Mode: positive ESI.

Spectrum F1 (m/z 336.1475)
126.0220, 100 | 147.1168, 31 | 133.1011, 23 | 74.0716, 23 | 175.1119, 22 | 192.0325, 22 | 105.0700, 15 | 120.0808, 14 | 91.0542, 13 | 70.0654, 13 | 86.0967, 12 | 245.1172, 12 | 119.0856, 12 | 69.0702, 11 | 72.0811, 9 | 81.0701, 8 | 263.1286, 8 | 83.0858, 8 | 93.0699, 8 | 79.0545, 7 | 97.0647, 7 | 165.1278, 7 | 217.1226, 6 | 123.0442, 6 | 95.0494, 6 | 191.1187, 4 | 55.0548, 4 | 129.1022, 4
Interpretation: By mass alone: 165.1278 C11H17O+, 147.1168 C11H15+, 133.1011 C10H13+, 123.0442 C7H7O2+, 120.0808 C8H10N+, 119.0856 C9H11+, 105.0700 C8H9+, 95.0494 C6H7O+, 93.0699 C7H9+, 91.0542 C7H7+, 86.0967 C5H12N+, 83.0858 C6H11+, 81.0701 C6H9+, 79.0545 C6H7+, 74.0716 C2H8N3+, 72.0811 C4H10N+, 70.0654 C4H8N+, 69.0702 C5H9+. Ranked ion formulas (unconfirmed): C17H23ClN3O2+ (96% of fragment height). Retention 2.7 min.

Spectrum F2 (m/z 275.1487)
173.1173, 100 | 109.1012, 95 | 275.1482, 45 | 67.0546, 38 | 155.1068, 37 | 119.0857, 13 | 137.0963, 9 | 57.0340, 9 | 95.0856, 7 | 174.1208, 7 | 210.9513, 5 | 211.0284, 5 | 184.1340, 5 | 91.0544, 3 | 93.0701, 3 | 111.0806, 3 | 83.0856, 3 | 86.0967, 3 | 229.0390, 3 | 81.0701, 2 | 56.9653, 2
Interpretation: Tentative composition C13H23O6+. Confidence 0.88. Retention 2.9 min.
Fragment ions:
- m/z 57.0340 C3H5O+
- m/z 67.0546 C5H7+
- m/z 95.0856 C7H11+ (loss of C6H12O6)
- m/z 109.1012 C8H13+ (loss of C5H10O6)
- m/z 119.0857 C9H11+ (loss of C4H12O6)
- m/z 137.0963 C9H13O+ (loss of C4H10O5)
- m/z 155.1068 C9H15O2+ (loss of C4H8O4)
- m/z 173.1173 C9H17O3+ (loss of C4H6O3)
- m/z 275.1482 precursor

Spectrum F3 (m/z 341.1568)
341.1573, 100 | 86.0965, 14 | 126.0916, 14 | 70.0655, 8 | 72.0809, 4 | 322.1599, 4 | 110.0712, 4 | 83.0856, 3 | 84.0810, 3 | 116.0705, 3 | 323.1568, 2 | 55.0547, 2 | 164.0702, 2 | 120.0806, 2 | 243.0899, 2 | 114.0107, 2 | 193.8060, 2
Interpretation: By mass alone: 126.0916 C7H12NO+, 120.0806 C8H10N+, 116.0705 C5H10NO2+, 110.0712 C5H8N3+, 86.0965 C5H12N+, 84.0810 C5H10N+, 83.0856 C6H11+, 72.0809 C4H10N+, 70.0655 C4H8N+, 55.0547 C4H7+. Commonly read as 110.0712 (histidine immonium), 86.0965 (leucine or isoleucine immonium), 84.0810 (lysine or pipecolate immonium), though other structures fit. Ranked ion formulas (unconfirmed): C13H21N6O5+ (80% of fragment height). Retention 3.0 min.

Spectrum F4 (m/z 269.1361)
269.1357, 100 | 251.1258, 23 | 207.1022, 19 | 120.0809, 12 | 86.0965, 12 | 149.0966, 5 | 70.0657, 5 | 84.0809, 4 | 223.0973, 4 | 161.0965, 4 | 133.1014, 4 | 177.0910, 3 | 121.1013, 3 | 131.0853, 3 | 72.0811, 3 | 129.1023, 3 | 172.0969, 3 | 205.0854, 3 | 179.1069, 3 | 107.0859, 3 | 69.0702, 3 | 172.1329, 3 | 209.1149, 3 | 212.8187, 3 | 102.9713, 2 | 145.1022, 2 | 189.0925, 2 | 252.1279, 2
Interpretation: Neutral losses: H2O to 251.1258, C2H4O2 to 209.1149. By mass alone: 133.1014 C10H13+, 131.0853 C10H11+, 129.1023 C6H13N2O+, 120.0809 C8H10N+, 107.0859 C8H11+, 86.0965 C5H12N+, 84.0809 C5H10N+, 72.0811 C4H10N+, 70.0657 C4H8N+, 69.0702 C5H9+. Commonly read as 120.0809 (phenylalanine immonium), 86.0965 (leucine or isoleucine immonium), 84.0809 (lysine or pipecolate immonium), though other structures fit. Retention 2.9 min.

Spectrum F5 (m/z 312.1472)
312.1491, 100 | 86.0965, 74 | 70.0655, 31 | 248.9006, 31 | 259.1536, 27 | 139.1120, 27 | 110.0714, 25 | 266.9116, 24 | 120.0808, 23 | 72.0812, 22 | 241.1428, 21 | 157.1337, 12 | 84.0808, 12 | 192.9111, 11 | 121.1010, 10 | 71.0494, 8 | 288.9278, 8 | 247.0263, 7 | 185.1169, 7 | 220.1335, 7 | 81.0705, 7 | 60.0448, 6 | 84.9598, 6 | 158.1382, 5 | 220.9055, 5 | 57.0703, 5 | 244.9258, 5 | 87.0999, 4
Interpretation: By mass alone: 157.1337 C8H17N2O+, 139.1120 C9H15O+, 121.1010 C9H13+, 120.0808 C8H10N+, 86.0965 C5H12N+, 84.0808 C5H10N+, 81.0705 C6H9+, 72.0812 C4H10N+, 71.0494 C4H7O+, 70.0655 C4H8N+, 60.0448 C2H6NO+, 57.0703 C4H9+. Commonly read as 120.0808 (phenylalanine immonium), 86.0965 (leucine or isoleucine immonium), 84.0808 (lysine or pipecolate immonium), though other structures fit. Retention 2.7 min.

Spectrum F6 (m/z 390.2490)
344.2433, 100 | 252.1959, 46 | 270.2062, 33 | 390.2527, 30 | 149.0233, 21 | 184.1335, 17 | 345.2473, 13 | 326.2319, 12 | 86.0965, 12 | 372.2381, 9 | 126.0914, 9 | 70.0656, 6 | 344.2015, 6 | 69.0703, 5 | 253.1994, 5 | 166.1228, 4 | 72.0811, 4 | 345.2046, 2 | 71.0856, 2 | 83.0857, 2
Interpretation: Neutral losses: CH2O2 to 344.2433, CH2O2 + H2O to 326.2319. Ranked ion formulas (unconfirmed): C19H36NO7+ (86% of fragment height). The first would be C19H35NO7 as [M+H]+. Assuming C19H36NO7+: main product ions: 372.2381 C19H34NO6+, 344.2433 C18H34NO5+, 326.2319 C18H32NO4+, 270.2062 C15H28NO3+, 252.1959 C15H26NO2+, 184.1335 C10H18NO2+, 166.1228 C10H16NO+, 149.0233 C8H5O3+, 126.0914 C7H12NO+, 86.0965 C5H12N+, 70.0656 C4H8N+, 69.0703 C5H9+. Retention 3.0 min.

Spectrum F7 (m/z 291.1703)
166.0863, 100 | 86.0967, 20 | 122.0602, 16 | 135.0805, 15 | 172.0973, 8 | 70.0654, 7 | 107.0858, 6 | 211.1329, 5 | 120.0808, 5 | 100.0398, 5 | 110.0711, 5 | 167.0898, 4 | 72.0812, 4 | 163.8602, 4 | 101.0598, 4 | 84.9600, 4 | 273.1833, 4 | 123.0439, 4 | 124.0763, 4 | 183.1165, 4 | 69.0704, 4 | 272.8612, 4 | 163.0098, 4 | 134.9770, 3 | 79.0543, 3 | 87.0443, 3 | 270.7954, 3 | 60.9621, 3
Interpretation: C16H23N2O3+; most likely C16H22N2O3 as [M+H]+. No structure assigned. Confidence 0.84. Retention 3.1 min.
Fragment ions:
- m/z 70.0654 C4H8N+
- m/z 72.0812 C4H10N+
- m/z 86.0967 C5H12N+
- m/z 100.0398 C4H6NO2+ (loss of C12H17NO)
- m/z 101.0598 C5H9O2+ (loss of C11H14N2O)
- m/z 107.0858 C8H11+ (loss of C8H12N2O3)
- m/z 120.0808 C8H10N+ (loss of C8H13NO3)
- m/z 122.0602 C7H8NO+ (loss of C9H15NO2)
- m/z 135.0805 C9H11O+ (loss of C7H12N2O2)
- m/z 166.0863 C9H12NO2+ (loss of C7H11NO)
- m/z 172.0973 C8H14NO3+ (loss of C8H9N)
- m/z 211.1329 C12H19O3+ (loss of C4H4N2)

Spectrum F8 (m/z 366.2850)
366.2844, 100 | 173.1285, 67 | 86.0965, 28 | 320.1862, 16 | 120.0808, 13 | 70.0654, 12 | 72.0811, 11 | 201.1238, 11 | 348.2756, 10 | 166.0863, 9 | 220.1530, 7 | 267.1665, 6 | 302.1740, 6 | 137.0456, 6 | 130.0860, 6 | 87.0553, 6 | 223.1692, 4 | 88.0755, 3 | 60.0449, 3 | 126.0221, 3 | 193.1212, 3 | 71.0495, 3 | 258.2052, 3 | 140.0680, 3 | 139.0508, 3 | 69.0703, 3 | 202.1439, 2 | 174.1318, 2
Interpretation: Neutral losses: H2O to 348.2756. By mass alone: 120.0808 C8H10N+, 88.0755 C4H10NO+, 87.0553 C3H7N2O+, 86.0965 C5H12N+, 72.0811 C4H10N+, 70.0654 C4H8N+, 60.0449 C2H6NO+. Commonly read as 120.0808 (phenylalanine immonium), 86.0965 (leucine or isoleucine immonium), 70.0654 (proline immonium), though other structures fit. Retention 2.9 min.

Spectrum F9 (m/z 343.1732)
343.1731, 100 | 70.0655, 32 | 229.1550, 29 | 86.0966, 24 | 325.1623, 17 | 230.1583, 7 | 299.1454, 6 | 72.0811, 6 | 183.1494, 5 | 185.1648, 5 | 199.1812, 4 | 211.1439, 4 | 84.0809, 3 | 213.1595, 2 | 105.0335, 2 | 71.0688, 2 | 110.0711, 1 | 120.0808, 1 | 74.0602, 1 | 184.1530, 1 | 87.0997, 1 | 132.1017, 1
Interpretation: Neutral losses: H2O to 325.1623. By mass alone: 86.0966 C5H12N+, 84.0809 C5H10N+, 72.0811 C4H10N+, 70.0655 C4H8N+. Commonly read as 86.0966 (leucine or isoleucine immonium), 70.0655 (proline immonium), though other structures fit. Retention 2.8 min.

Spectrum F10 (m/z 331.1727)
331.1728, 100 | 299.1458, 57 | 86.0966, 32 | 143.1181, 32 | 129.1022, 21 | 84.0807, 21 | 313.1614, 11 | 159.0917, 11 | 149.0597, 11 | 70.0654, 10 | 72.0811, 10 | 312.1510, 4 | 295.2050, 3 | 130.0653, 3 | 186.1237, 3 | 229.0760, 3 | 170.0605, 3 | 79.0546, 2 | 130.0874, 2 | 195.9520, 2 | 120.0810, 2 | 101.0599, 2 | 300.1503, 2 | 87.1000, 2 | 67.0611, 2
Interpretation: Neutral losses: H2O to 313.1614, CH4O to 299.1458. By mass alone: 159.0917 C10H11N2+, 143.1181 C7H15N2O+, 130.0653 C9H8N+, 86.0966 C5H12N+, 84.0807 C5H10N+, 72.0811 C4H10N+, 70.0654 C4H8N+. Commonly read as 159.0917 (tryptophan immonium), 86.0966 (leucine or isoleucine immonium), 84.0807 (lysine or pipecolate immonium), though other structures fit. Ranked ion formulas (unconfirmed): C12H23N6O5+ (86% of fragment height). Retention 3.0 min.

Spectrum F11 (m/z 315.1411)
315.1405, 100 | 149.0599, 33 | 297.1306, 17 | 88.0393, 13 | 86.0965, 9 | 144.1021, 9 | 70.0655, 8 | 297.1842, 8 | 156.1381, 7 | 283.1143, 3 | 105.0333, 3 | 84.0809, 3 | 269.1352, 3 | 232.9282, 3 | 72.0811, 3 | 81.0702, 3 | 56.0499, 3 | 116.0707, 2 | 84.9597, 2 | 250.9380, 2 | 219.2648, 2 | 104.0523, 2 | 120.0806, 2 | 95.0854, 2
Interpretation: Neutral losses: H2O to 297.1306, CH4O to 283.1143. By mass alone: 144.1021 C7H14NO2+, 120.0806 C8H10N+, 116.0707 C5H10NO2+, 95.0854 C7H11+, 88.0393 C3H6NO2+, 86.0965 C5H12N+, 84.0809 C5H10N+, 81.0702 C6H9+, 72.0811 C4H10N+, 70.0655 C4H8N+, 56.0499 C3H6N+. Commonly read as 86.0965 (leucine or isoleucine immonium), 70.0655 (proline immonium), though other structures fit. Retention 2.8 min.

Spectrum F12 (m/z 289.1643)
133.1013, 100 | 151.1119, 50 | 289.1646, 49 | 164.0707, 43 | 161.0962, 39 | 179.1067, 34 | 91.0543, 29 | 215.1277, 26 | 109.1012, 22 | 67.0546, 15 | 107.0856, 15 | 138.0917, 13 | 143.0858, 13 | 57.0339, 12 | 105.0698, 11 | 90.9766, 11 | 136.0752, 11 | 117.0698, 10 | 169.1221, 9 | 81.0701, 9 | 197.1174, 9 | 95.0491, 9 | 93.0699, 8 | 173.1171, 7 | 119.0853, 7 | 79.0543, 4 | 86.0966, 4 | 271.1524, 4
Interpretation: C14H25O6+; most likely C14H24O6 as [M+H]+. No structure assigned. Confidence 0.84. Retention 3.1 min.
Fragment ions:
- m/z 57.0339 C3H5O+
- m/z 67.0546 C5H7+
- m/z 79.0543 C6H7+
- m/z 81.0701 C6H9+
- m/z 91.0543 C7H7+ (loss of C7H18O6)
- m/z 93.0699 C7H9+ (loss of C7H16O6)
- m/z 95.0491 C6H7O+ (loss of C8H18O5)
- m/z 105.0698 C8H9+ (loss of C6H16O6)
- m/z 107.0856 C8H11+ (loss of C6H14O6)
- m/z 109.1012 C8H13+ (loss of C6H12O6)
- m/z 117.0698 C9H9+ (loss of C5H16O6)
- m/z 119.0853 C9H11+ (loss of C5H14O6)
- m/z 133.1013 C10H13+ (loss of C4H12O6)
- m/z 143.0858 C11H11+ (loss of C3H14O6)
- m/z 151.1119 C10H15O+ (loss of C4H10O5)
- m/z 161.0962 C11H13O+ (loss of C3H12O5)
- m/z 169.1221 C10H17O2+ (loss of C4H8O4)
- m/z 173.1171 C9H17O3+ (loss of C5H8O3)
- m/z 179.1067 C11H15O2+ (loss of C3H10O4)
- m/z 197.1174 C11H17O3+ (loss of C3H8O3)
- m/z 215.1277 C11H19O4+ (loss of C3H6O2)
- m/z 289.1646 precursor

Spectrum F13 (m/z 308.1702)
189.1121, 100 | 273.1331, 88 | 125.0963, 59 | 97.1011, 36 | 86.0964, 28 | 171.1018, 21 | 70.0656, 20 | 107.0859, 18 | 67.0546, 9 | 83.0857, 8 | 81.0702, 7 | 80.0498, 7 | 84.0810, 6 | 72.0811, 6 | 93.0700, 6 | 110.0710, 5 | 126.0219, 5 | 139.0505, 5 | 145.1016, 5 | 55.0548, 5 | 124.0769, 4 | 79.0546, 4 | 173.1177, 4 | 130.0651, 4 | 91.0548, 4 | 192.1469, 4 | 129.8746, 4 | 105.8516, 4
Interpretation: Tentative composition C13H26NO7+. Confidence 0.57. Retention 2.8 min.
Fragment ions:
- m/z 55.0548 C4H7+
- m/z 67.0546 C5H7+
- m/z 70.0656 C4H8N+
- m/z 72.0811 C4H10N+
- m/z 79.0546 C6H7+
- m/z 80.0498 C5H6N+
- m/z 81.0702 C6H9+
- m/z 83.0857 C6H11+
- m/z 84.0810 C5H10N+
- m/z 86.0964 C5H12N+
- m/z 93.0700 C7H9+
- m/z 97.1011 C7H13+
- m/z 107.0859 C8H11+
- m/z 125.0963 C8H13O+ (loss of C5H13NO6)
- m/z 145.1016 C11H13+ (loss of C2H13NO7)
- m/z 171.1018 C9H15O3+ (loss of C4H11NO4)
- m/z 173.1177 C9H17O3+ (loss of C4H9NO4)
- m/z 189.1121 C9H17O4+ (loss of C4H9NO3)
- m/z 273.1331 C13H21O6+ (loss of H2O + NH3)

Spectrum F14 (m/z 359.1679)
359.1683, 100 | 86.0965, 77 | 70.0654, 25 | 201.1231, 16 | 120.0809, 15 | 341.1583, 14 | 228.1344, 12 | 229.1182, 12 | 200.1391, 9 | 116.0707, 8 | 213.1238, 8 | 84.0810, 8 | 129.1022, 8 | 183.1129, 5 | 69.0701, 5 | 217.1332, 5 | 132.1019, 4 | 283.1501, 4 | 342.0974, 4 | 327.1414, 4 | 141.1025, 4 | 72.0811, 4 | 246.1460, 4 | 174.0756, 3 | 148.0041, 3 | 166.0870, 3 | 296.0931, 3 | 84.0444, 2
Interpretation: Neutral losses: H2O to 341.1583. By mass alone: 120.0809 C8H10N+, 116.0707 C5H10NO2+, 86.0965 C5H12N+, 84.0810 C5H10N+, 70.0654 C4H8N+, 69.0701 C5H9+. Commonly read as 120.0809 (phenylalanine immonium), 86.0965 (leucine or isoleucine immonium), 70.0654 (proline immonium), though other structures fit. Retention 2.7 min.

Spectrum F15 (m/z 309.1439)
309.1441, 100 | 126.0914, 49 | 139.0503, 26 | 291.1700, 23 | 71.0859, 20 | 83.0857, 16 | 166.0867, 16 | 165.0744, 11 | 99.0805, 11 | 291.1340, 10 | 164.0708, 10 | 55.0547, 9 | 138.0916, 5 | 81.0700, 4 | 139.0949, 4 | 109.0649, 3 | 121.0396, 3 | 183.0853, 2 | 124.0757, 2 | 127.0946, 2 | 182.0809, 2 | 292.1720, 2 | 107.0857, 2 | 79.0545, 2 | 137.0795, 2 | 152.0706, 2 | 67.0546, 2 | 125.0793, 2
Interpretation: Tentative composition C15H21N2O5+. The call may need more than this one scan. Confidence 0.72. Retention 3.1 min.
Fragment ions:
- m/z 55.0547 C4H7+
- m/z 71.0859 C5H11+
- m/z 81.0700 C6H9+
- m/z 83.0857 C6H11+
- m/z 99.0805 C6H11O+
- m/z 109.0649 C7H9O+
- m/z 121.0396 C6H5N2O+ (loss of C9H16O4)
- m/z 124.0757 C7H10NO+ (loss of C8H11NO4)
- m/z 126.0914 C7H12NO+ (loss of C8H9NO4)
- m/z 138.0916 C8H12NO+ (loss of C7H9NO4)
- m/z 139.0503 C6H7N2O2+ (loss of C9H14O3)
- m/z 164.0708 C9H10NO2+ (loss of C6H11NO3)
- m/z 166.0867 C9H12NO2+ (loss of C6H9NO3)
- m/z 182.0809 C9H12NO3+ (loss of C6H9NO2)
- m/z 291.1340 C15H19N2O4+ (loss of H2O)
- m/z 309.1441 precursor

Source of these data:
Sample origin: Mus musculus
MS platform: Q Exactive
Preparation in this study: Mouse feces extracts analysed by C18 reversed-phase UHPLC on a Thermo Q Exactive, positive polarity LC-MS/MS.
Medium: high-fat diet
Material: feces
Data set: SEED - Fpr1
